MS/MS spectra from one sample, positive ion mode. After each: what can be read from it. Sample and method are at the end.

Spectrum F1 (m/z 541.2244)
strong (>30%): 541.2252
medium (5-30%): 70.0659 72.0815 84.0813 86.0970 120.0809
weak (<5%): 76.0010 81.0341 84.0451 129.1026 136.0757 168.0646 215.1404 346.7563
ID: Small ions: 120.0809 C8H10N+, 86.0970 C5H12N+, 84.0813 C5H10N+, 84.0451 C4H6NO+, 72.0815 C4H10N+. tR 8.2 min.

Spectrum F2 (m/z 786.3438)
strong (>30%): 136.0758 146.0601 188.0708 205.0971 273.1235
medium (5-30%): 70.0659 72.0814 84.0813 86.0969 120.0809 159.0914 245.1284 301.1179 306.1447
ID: Small ions: 146.0601 C9H8NO+, 136.0758 C8H10NO+, 120.0809 C8H10N+, 86.0969 C5H12N+, 72.0814 C4H10N+. tR 8.3 min.

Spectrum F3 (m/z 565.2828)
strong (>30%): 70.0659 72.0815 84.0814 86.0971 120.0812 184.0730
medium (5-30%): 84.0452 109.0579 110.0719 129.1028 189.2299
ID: Small ions: 129.1028 C6H13N2O+, 120.0812 C8H10N+, 110.0719 C5H8N3+, 86.0971 C5H12N+, 84.0814 C5H10N+. tR 8.3 min.

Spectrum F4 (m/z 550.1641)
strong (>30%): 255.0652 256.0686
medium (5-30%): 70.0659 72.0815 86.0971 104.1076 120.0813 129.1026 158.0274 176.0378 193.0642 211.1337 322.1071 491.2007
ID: Small ions: 129.1026 C6H13N2O+, 120.0813 C8H10N+, 104.1076 C5H14NO+, 86.0971 C5H12N+. tR 8.4 min.

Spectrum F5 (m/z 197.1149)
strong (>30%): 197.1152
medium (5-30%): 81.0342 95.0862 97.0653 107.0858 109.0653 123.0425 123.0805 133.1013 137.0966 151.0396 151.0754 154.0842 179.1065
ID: Small ions: 123.0805 C8H11O+. tR 8.4 min.

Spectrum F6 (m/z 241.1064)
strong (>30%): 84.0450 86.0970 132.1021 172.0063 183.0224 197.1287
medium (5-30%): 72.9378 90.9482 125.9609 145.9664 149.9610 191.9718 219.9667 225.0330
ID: Small ions: 132.1021 C6H14NO2+, 86.0970 C5H12N+, 84.0450 C4H6NO+. tR 8.7 min.

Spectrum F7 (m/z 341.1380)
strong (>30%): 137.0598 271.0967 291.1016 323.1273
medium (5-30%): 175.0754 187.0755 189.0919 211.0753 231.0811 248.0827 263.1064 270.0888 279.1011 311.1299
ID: [M+H-H2O]+ of C20H22O6; best candidate, uncertain: pinoresinol, COc1cc(C2OCC3C(c4ccc(O)c(OC)c4)OCC23)ccc1O. tR 8.7 min.
Chance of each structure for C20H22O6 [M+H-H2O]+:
- pinoresinol, COc1cc(C2OCC3C(c4ccc(O)c(OC)c4)OCC23)ccc1O, p=70%
- COc1cc(C2c3cc(O)c(OC)cc3CC3C(O)OCC23)ccc1O, p=8%
- COc1cc(C2c3cc(O)c(OC)cc3C(O)C3COCC23)ccc1O, p=7%
- none of these, p=15%

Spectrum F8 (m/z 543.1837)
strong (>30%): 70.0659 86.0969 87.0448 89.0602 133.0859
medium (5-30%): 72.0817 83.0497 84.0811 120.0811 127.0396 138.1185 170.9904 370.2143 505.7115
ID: Small ions: 133.0859 C6H13O3+, 120.0811 C8H10N+, 89.0602 C4H9O2+, 87.0448 C4H7O2+, 86.0969 C5H12N+. tR 8.7 min.

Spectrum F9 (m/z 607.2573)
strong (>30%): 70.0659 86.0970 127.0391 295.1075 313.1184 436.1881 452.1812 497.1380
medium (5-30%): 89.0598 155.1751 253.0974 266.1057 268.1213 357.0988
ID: Small ions: 127.0391 C6H7O3+, 89.0598 C4H9O2+, 86.0970 C5H12N+. tR 8.8 min.

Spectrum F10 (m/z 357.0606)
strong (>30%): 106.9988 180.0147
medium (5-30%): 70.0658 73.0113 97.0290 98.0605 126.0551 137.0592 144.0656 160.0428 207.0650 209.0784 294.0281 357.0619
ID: Ion C11H21N2O5S3+, likely [M+H]+ of C11H20N2O5S3; structure open. Class: Carboxylic acids and derivatives. tR 8.9 min.
Chance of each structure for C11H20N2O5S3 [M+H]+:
- CC(C)(SSSC(C)(C)C(NC=O)C(=O)O)C(N)C(=O)O (in silico), p=21%
- none of these, p=79%

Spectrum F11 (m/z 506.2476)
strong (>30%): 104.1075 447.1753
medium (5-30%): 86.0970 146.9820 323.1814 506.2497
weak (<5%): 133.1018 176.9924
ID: Mass differences fit C3H9N to 447.1753. Ion C21H42NNaO9P+, likely [M+Na]+ of C21H42NO9P; structure open. Class: Glycerophospholipids. Another ion of the same compound would help confirm this. tR 9.0 min.

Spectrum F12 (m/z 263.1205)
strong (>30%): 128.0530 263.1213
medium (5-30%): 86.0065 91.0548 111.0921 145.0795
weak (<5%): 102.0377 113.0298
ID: Best ion formula, uncertain: C14H19N2OS+. tR 9.1 min.

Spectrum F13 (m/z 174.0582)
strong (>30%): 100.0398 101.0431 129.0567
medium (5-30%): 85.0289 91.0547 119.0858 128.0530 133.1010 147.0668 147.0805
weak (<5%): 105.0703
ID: Mass differences fit CH2O2 to 128.0530. Peaks explained: 101.0431 C5H9S+, 100.0398 C4H6NO2+. Best ion formula, uncertain: C7H12NO2S+. Much of the strong signal is not assigned to this ion. tR 9.1 min.

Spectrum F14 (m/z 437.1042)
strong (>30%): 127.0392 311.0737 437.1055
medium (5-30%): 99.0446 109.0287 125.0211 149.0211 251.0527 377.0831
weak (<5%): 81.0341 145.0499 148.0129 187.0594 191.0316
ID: Small ions: 145.0499 C6H9O4+, 127.0392 C6H7O3+, 109.0287 C6H5O2+, 99.0446 C5H7O2+, 81.0341 C5H5O+. Candidate ion formulas, none certain: C18H22NaO11+ (88% of fragment height). tR 9.1 min.

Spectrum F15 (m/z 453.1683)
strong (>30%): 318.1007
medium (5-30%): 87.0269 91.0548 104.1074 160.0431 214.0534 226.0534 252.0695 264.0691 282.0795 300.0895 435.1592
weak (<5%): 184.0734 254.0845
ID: Mass differences fit H2O to 435.1592. Small ions: 104.1074 C5H14NO+, 91.0548 C7H7+. Candidate ion formulas, none certain: C21H29N2O7S+ (89% of fragment height). tR 9.2 min.

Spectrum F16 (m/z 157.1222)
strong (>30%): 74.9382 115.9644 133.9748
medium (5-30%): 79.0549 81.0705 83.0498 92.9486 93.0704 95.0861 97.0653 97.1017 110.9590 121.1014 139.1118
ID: Mass differences fit H2O to 139.1118, 2 H2O to 121.1014, C2H4O2 to 97.1017. Composition C9H17O2+; not identified further. Another ion of the same compound would help confirm this. Much of the strong signal is not assigned to this ion. tR 9.2 min.

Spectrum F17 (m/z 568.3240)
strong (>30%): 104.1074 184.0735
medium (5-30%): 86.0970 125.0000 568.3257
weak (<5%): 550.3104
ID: A weak lead: PC 18:1;O2, C26H50NO10P, [M+H]+. tR 9.2 min.

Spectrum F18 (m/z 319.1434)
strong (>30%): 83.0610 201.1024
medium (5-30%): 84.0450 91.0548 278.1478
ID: Small ions: 91.0548 C7H7+, 84.0450 C4H6NO+, 83.0610 C4H7N2+. Candidate ion formulas, none certain: C20H19N2O2+ (73% of fragment height). tR 9.3 min.

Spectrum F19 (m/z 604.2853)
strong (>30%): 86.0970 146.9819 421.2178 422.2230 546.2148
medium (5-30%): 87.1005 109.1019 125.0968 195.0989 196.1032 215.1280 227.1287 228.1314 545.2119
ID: Small ions: 125.0968 C8H13O+, 109.1019 C8H13+, 86.0970 C5H12N+. tR 9.3 min.

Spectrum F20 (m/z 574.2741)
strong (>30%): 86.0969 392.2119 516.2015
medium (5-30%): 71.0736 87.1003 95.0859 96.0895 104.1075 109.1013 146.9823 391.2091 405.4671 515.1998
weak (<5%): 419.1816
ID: Small ions: 109.1013 C8H13+, 104.1075 C5H14NO+, 95.0859 C7H11+, 86.0969 C5H12N+. tR 9.3 min.

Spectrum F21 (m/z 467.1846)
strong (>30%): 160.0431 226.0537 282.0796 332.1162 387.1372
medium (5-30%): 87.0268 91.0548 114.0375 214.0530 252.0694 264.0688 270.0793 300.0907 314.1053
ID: Small ions: 91.0548 C7H7+. tR 9.4 min.

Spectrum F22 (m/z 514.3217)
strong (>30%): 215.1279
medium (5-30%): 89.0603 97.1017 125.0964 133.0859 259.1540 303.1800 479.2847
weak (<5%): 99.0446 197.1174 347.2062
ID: Ion C23H48NO11+, likely [M+NH4]+ of C23H44O11; structure open. tR 9.4 min.
Chance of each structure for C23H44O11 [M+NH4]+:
- O=C(O)CCCCCCCC(=O)OCCOCCOCCOCCOCCOCCOCCO (in silico), p=15%
- O=C(CCCCCCCC(=O)OCCOCCOCCOCCO)OCCOCCOCCO (in silico), p=7%
- none of these, p=78%

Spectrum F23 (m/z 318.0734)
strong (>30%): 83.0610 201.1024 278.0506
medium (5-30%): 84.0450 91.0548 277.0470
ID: Small ions: 91.0548 C7H7+, 84.0450 C4H6NO+, 83.0610 C4H7N2+. tR 9.5 min.

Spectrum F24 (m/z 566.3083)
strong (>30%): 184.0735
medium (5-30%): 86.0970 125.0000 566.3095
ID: Small ions: 86.0970 C5H12N+. Candidate ion formulas, none certain: C31H45NNaO7+ (95% of fragment height). tR 9.5 min.

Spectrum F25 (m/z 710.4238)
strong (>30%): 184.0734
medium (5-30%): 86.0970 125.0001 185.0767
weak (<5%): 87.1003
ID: Fragments: 184.0734 C5H15NO4P+, 86.0970 C5H12N+. [M+H]+ of C34H64NO12P; a weak lead is CCCCCOC(=O)CCCCCCC(=O)OCC(COP(=O)([O-])OCC[N+](C)(C)C)OC(=O)CCCCCCC(=O)OCCCCC or something close to it. Class: Glycerophospholipids. tR 9.6 min.
Chance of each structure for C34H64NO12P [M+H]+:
- CCCCCOC(=O)CCCCCCC(=O)OCC(COP(=O)([O-])OCC[N+](C)(C)C)OC(=O)CCCCCCC(=O)OCCCCC, p=26%
- CCCCCCCCOC(=O)CCCCCCCC(=O)OCC(COP(=O)([O-])OCC[N+](C)(C)C)OC(=O)CCCCCCCC(=O)O (in silico), p=3%
- none of these, p=71%

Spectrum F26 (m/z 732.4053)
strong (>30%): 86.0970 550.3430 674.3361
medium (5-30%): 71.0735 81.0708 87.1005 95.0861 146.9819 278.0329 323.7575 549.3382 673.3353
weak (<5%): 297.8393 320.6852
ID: [M+Na]+ of C34H64NO12P; a weak lead is CCCCCOC(=O)CCCCCCC(=O)OCC(COP(=O)([O-])OCC[N+](C)(C)C)OC(=O)CCCCCCC(=O)OCCCCC or something close to it. Class: Glycerophospholipids. Another ion of the same compound would help confirm this. tR 9.6 min.

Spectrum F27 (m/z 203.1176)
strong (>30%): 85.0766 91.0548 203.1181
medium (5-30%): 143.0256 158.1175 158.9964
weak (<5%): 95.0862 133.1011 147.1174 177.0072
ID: Ion C12H15N2O+, likely [M+H]+ of C12H14N2O; structure open. tR 9.6 min.

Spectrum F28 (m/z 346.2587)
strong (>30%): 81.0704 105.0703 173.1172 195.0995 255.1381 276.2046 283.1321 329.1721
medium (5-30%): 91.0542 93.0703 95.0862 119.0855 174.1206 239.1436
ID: Best ion formula, uncertain: C18H36NO5+. tR 9.7 min.

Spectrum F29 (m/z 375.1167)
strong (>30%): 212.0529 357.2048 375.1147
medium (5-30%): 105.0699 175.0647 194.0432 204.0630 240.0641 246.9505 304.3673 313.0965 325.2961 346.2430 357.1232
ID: Small ions: 105.0699 C8H9+. tR 9.7 min.

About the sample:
Source given for the study: Streptomyces
Acquired on: Q Exactive
Data set: Comparative genomics metabolomics analysis of Streptomyces species
MassIVE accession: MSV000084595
